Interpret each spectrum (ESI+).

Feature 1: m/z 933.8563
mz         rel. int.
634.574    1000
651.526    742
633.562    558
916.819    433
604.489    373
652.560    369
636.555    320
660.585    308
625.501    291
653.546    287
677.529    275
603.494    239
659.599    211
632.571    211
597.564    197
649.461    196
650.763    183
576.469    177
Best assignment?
Tentative composition C58H113N2O6+. A better scan would help confirm this. RT = 29.0 min

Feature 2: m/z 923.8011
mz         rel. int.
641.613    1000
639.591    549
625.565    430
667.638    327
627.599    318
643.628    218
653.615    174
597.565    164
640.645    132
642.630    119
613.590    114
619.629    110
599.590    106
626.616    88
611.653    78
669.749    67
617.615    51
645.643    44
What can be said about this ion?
Composition C58H108NaO6+; not identified further. This ion alone may not settle the call. RT = 29.0 min

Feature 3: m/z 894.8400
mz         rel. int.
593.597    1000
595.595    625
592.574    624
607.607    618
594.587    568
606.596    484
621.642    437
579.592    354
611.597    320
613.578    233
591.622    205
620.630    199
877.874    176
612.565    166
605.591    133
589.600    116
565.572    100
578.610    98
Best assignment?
Tentative composition C56H110NO6+. The selected precursor is its M+2 isotope peak. RT = 29.0 min

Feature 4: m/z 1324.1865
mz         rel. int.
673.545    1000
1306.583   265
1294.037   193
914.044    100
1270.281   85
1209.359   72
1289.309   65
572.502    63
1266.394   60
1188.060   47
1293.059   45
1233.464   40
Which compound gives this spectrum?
Composition C90H156NaO4+; not identified further. This ion alone may not settle the call. Much of the strong signal is not assigned to this ion. RT = 29.0 min

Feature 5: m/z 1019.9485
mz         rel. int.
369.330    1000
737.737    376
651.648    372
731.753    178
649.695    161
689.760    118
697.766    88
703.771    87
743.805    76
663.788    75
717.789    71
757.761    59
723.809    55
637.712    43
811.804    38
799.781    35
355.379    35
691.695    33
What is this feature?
Tentative composition C72H123O2+. A better scan would help confirm this. Much of the strong signal is not assigned to this ion. RT = 29.1 min

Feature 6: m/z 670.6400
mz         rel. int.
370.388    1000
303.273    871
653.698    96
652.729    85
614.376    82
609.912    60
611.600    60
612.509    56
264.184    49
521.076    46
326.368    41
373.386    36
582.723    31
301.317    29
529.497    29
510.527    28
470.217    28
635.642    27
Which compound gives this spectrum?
Tentative composition C45H82NO2+. The selected precursor is its M+2 isotope peak. RT = 29.1 min

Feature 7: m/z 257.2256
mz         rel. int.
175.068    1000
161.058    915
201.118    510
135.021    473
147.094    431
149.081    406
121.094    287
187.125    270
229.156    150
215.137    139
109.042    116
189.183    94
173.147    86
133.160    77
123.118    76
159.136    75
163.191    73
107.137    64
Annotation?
Composition C19H29+; not identified further. A better scan would help confirm this. Much of the strong signal is not assigned to this ion. RT = 29.2 min

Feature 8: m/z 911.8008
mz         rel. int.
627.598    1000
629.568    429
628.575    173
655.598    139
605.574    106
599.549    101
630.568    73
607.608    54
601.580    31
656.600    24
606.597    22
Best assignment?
Composition C57H108NaO6+; not identified further. A better scan would help confirm this. RT = 29.2 min

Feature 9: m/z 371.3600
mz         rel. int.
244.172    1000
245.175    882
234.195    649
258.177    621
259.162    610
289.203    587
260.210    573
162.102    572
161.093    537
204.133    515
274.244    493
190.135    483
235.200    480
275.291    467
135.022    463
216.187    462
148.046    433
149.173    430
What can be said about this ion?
Low-mass fragments fit 162.102 C9H12N3+. RT = 29.2 min

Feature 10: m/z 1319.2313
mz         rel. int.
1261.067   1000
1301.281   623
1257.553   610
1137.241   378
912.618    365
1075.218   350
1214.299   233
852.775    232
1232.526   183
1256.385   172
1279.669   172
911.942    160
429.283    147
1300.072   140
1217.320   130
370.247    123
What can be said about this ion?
Tentative composition C90H160NO4+. This ion alone may not settle the call. RT = 29.2 min

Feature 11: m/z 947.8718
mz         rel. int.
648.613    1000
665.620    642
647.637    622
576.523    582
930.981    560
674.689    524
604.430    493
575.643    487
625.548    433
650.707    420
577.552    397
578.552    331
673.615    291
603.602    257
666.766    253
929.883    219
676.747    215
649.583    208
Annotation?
Tentative composition C59H115N2O6+. A better scan would help confirm this. RT = 29.2 min

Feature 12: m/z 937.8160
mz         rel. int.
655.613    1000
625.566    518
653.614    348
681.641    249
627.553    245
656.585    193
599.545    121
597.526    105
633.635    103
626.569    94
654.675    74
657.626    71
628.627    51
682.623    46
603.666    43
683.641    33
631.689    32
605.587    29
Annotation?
Tentative composition C59H110NaO6+. A better scan would help confirm this. RT = 29.2 min

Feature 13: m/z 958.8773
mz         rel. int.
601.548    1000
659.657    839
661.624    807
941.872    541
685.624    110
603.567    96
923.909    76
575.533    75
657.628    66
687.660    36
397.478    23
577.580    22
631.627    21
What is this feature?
Tentative composition C61H116NO6+. RT = 29.3 min

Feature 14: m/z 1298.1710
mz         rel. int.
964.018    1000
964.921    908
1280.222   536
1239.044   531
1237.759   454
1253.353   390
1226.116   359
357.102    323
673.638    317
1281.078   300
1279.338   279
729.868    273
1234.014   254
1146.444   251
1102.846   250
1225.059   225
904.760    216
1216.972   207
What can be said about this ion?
Tentative composition C90H153O4+. This ion alone may not settle the call. RT = 29.3 min

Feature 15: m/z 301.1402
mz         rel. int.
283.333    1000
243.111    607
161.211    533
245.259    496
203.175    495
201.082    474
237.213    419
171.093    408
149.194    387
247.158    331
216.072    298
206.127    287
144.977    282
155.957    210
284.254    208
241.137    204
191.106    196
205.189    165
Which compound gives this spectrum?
Tentative composition C16H22NaO4+. A better scan would help confirm this. Much of the strong signal is not assigned to this ion. RT = 29.3 min

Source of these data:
Acquired on: LTQ Velos ETD
Method: LC-MS/MS lipidomics positive mode
Run type: pooled QC
Project: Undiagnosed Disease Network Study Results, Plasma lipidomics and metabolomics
